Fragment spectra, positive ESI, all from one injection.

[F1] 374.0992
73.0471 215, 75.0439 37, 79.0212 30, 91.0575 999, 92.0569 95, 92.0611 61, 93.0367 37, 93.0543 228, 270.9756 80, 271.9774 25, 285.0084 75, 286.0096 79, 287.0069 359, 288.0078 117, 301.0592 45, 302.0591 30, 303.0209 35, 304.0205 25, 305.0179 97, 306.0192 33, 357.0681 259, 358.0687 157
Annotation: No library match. Ranked ion formulas (unconfirmed): C15H18F2N3O4S+ (50% of fragment height); C18H20N3O2S2+ (49% of fragment height). Top candidate: [M+H]+ of C15H17F2N3O4S. If C15H18F2N3O4S+: assigned ions: 286.0096 C10H6F2N3O3S+, 93.0543 C3H9O3+, 91.0575 C4H11S+. Retention 6.8 min.

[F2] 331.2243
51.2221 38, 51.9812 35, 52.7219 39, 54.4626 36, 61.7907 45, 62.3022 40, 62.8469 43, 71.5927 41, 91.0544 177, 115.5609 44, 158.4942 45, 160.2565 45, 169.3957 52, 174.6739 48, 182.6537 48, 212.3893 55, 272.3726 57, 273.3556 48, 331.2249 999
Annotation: Ion formula probably C19H32NaO3+. This ion alone may not settle the call. Retention 6.9 min.

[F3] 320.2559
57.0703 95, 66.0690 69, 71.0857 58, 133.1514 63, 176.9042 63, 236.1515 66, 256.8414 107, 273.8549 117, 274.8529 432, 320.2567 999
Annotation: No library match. Formula: undetermined. Retention 6.7 min.

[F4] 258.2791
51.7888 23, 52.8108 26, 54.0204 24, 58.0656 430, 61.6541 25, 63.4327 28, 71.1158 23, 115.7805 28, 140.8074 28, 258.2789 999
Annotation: Ion formula probably C16H36NO+. A better scan would help confirm this. Retention 6.1 min.
Peaks: 58.0656 = C3H8N+; 258.2789 = C16H36NO+ (precursor)

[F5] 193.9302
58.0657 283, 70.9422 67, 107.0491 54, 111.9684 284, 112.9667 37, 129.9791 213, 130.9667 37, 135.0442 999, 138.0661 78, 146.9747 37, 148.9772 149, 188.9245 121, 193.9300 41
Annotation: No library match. Formula: undetermined. Retention 7.2 min.

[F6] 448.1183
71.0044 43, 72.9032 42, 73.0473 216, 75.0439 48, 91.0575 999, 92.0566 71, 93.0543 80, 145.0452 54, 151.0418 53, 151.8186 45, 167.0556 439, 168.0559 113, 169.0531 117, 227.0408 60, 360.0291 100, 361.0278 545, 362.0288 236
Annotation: Likely metal adduct ion. Retention 7.6 min.

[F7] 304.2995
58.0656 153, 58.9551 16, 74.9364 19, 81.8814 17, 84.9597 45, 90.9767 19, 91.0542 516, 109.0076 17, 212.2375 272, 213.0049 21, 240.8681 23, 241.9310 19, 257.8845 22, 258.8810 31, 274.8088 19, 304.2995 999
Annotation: Ion formula probably C21H38N+. The call may need more than this one scan. Retention 6.2 min.
Peaks: 58.0656 = C3H8N+; 91.0542 = C7H7+; 212.2375 = C14H30N+ loss of C7H8; 304.2995 = C21H38N+ (precursor)
Candidates for C21H38N [M]+, with the chance of each: Benzododecinium, CCCCCCCCCCCC[N+](C)(C)Cc1ccccc1, p=54%; none of these, p=46%

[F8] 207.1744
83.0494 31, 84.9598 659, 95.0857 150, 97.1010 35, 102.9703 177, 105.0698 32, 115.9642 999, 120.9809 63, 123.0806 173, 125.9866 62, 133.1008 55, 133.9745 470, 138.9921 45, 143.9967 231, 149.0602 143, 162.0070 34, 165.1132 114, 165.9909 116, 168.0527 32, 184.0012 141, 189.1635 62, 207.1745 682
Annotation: Ion formula probably C14H23O+. The call may need more than this one scan. Much of the strong signal is not assigned to this ion. Retention 6.2 min.

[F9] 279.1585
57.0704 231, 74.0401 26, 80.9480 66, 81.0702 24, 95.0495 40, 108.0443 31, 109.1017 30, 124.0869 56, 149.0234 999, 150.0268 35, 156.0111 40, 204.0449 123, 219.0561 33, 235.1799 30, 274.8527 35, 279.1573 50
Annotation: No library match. Ranked ion formulas (unconfirmed): C16H23O4+ (49% of fragment height). Retention 6.7 min.

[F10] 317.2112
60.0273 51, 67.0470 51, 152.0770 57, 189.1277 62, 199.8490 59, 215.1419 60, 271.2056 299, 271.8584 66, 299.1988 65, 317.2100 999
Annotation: The ion is C20H29O3+. Retention 5.9 min.

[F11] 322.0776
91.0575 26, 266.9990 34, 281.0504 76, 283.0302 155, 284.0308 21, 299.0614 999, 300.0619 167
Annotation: Likely siloxane background ion. Retention 6.8 min.

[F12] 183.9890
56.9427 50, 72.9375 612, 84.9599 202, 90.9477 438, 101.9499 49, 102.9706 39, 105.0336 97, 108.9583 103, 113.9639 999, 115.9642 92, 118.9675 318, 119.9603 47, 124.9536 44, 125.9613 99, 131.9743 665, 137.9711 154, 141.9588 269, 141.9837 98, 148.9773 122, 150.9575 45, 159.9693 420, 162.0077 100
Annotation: Likely inorganic or metal-containing ion. Retention 6.4 min.

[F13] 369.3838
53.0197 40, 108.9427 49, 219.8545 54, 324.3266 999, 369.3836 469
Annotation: C23H49N2O+; most likely C23H48N2O as [M+H]+. No structure assigned. Retention 7.3 min.
Peaks: 324.3266 = C21H42NO+ loss of C2H7N; 369.3836 = C23H49N2O+ (precursor)
Candidates for C23H48N2O [M+H]+, with the chance of each: Stearamidopropyl dimethylamine, CCCCCCCCCCCCCCCCCC(=O)NCCCN(C)C, p=41%; N-[3-(dimethylamino)propyl]-16-methylheptadecanamide, CC(C)CCCCCCCCCCCCCCC(=O)NCCCN(C)C, p=29%; N-[1-(dimethylamino)propan-2-yl]octadecanamide, CCCCCCCCCCCCCCCCCC(=O)NC(C)CN(C)C, p=9%; none of these, p=21%

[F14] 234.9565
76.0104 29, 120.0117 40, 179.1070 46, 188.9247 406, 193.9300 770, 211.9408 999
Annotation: Likely inorganic or metal-containing ion. Retention 6.8 min.

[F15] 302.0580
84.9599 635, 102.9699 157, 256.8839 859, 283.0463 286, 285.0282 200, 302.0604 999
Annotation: Likely inorganic or metal-containing ion. Retention 5.9 min.

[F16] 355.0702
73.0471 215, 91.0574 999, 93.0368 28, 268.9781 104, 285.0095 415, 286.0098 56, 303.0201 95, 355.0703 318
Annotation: Likely siloxane background ion. Retention 6.8 min.

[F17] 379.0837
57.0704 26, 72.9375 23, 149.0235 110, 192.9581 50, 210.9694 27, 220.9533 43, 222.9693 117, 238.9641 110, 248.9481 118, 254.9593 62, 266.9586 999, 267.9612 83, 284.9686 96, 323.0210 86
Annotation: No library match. Ranked ion formulas (unconfirmed): C12H20NaO12+ (72% of fragment height). Retention 6.7 min.

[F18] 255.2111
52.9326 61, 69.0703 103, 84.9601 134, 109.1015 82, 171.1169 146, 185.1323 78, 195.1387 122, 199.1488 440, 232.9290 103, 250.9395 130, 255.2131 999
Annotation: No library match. Formula: undetermined. Mass differences fit C4H8 to 199.1488. Retention 7.0 min.

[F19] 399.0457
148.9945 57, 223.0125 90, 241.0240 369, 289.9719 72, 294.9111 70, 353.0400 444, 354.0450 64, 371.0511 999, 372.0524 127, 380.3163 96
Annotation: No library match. Ranked ion formulas (unconfirmed): C10H15N4O11S+ (72% of fragment height). Mass differences fit CO to 371.0511, CH2O2 to 353.0400. Retention 5.9 min.

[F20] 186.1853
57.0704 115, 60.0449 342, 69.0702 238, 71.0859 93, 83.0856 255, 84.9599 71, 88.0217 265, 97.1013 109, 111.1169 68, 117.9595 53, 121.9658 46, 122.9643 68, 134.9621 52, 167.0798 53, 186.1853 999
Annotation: C11H24NO+; most likely C11H23NO as [M+H]+. No structure assigned. Retention 6.1 min.
Peaks: 57.0704 = C4H9+; 60.0449 = C2H6NO+; 69.0702 = C5H9+; 71.0859 = C5H11+; 83.0856 = C6H11+; 97.1013 = C7H13+ loss of C4H11NO; 111.1169 = C8H15+ loss of C3H9NO; 186.1853 = C11H24NO+ (precursor)

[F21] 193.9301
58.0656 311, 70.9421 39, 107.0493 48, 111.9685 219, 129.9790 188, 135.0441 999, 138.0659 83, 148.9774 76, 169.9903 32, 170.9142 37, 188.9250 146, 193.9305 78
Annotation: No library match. Formula: undetermined. Retention 6.3 min.

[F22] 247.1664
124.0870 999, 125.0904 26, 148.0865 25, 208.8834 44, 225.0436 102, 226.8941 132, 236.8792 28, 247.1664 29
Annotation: Possibly a dimer of the ion at 124.0870. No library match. Formula: undetermined. Retention 6.4 min.

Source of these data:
Instrument: Q Exactive
Study design: Reference standards of bile acids and related lipids were analysed by LC-MS/MS to build a spectral library. Runs are individual standards, standard mixes, blanks and washes, so no biological comparison is designed.
Material: cholic acid conjugated with Phe
Method: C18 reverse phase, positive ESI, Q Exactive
Run type: standard
Data set: ONR Primary Bile acids
